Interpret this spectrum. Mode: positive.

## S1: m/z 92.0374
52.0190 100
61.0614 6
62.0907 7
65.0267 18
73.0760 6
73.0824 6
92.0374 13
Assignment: Losses from the precursor: HCN to 65.0267. Retention time: 1.2 min. CE 35.

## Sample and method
MS platform: Q Exactive
Study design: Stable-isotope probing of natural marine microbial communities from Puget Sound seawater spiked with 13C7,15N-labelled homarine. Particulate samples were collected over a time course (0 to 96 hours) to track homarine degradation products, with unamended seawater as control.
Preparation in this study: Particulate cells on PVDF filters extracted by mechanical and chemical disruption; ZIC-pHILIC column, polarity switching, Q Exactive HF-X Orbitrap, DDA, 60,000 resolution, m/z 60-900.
Method: HILIC positive mode DDA
Material: marine particulate matter on filter
Setting: Puget Sound seawater, 8 m depth, summer
Treatment: 13C7,15N-labelled homarine
Dose: 90 nM
Time: 12 hours
Latitude and longitude as deposited: 48.15 N, 123.01 W
Study: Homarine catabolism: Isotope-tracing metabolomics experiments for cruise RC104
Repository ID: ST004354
